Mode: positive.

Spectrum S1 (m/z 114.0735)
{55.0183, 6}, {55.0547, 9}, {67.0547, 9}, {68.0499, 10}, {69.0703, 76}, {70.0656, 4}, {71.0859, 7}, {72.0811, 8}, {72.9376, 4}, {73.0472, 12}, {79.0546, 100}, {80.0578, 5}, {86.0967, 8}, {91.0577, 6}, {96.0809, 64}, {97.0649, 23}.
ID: No confident formula. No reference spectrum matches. The spectrum may be mixed. Eluted at 3.0 min. Energy setting: 40.

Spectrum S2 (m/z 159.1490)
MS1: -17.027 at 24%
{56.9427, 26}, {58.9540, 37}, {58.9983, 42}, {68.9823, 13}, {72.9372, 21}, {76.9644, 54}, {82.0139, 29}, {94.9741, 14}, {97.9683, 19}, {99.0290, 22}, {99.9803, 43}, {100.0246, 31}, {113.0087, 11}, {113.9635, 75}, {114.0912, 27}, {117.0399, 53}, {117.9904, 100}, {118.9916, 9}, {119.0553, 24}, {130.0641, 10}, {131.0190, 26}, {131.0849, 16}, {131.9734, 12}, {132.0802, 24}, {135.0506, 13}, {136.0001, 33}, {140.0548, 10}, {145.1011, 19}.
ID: C8H19N2O+; most likely C8H18N2O as [M+H]+. No structure assigned. Some main peaks are unassigned, so the spectrum may be mixed. Eluted at 3.0 min. Energy setting: 40.

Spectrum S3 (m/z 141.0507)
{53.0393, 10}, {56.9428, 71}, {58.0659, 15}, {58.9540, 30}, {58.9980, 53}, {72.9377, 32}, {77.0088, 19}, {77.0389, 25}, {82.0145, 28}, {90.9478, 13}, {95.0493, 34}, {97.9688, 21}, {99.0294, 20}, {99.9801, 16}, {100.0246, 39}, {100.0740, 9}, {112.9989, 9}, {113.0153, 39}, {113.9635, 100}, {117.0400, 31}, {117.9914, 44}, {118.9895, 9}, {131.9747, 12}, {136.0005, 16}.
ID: Reads as magnesium adduct ion (MgC4H9N2O2+). Confidence 0.75. The spectrum may be mixed. Eluted at 3.0 min. Energy setting: 40.

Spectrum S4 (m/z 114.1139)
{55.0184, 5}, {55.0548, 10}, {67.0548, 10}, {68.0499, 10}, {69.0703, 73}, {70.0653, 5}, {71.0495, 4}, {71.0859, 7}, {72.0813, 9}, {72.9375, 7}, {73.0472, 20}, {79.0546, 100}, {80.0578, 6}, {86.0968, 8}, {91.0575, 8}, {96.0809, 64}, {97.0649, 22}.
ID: Fragments with one fitting formula: 86.0968 C5H12N+, 72.0813 C4H10N+, 71.0859 C5H11+, 69.0703 C5H9+, 55.0548 C4H7+. No confident formula. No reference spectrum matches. The spectrum may be mixed. Eluted at 3.1 min. Energy setting: 40.

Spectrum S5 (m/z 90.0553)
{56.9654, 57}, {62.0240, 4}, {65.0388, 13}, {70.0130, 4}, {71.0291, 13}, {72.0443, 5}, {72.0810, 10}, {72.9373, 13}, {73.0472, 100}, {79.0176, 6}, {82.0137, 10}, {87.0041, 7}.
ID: Likely siloxane background ion. Confidence 0.95. The spectrum may be mixed. Eluted at 3.1 min. Energy setting: 40.

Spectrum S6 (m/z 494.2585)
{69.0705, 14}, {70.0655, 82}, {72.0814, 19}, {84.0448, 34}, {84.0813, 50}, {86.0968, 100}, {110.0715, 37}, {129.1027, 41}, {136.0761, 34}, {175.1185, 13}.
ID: Fragments with one fitting formula: 136.0761 C8H10NO+, 129.1027 C6H13N2O+, 110.0715 C5H8N3+, 86.0968 C5H12N+, 84.0813 C5H10N+, 84.0448 C4H6NO+, 72.0814 C4H10N+, 70.0655 C4H8N+, 69.0705 C5H9+. Commonly read as 136.0761 (tyrosine immonium), 110.0715 (histidine immonium), 86.0968 (leucine or isoleucine immonium), though other structures fit. No confident formula. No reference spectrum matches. Eluted at 3.1 min. Energy setting: 40.

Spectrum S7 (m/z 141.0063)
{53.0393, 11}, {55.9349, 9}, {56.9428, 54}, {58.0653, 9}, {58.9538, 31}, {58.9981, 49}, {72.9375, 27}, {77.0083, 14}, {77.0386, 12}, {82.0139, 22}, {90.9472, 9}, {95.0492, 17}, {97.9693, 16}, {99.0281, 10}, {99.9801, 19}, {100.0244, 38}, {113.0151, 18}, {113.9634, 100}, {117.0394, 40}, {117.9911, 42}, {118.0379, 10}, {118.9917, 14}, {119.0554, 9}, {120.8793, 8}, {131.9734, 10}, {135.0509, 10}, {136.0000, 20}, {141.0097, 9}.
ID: Reads as magnesium adduct ion (MgC4H6N2Cl+). Confidence 0.73. The spectrum may be mixed. Eluted at 3.1 min. Energy setting: 40.

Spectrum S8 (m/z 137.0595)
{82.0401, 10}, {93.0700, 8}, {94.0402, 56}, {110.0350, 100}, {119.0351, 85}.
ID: C8H9O2+; most likely C8H8O2 as [M+H]+. No structure assigned. The spectrum may be mixed. Eluted at 3.2 min. Energy setting: 40.

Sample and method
Organism or sample type: Homo sapiens
Instrument: Thermo Q Exactive HF-X Orbitrap
Method: positive ion mode
Strain: SNU-668 Erastin-resistant
Genotype: non-targeting control shRNA
Material: gastric cancer cells
Sample: chromatography: Reversed phase; ACQUITY UPLC HSS T3 (100 x 2.1 mm, 1.8 µm); treatment: Control
Data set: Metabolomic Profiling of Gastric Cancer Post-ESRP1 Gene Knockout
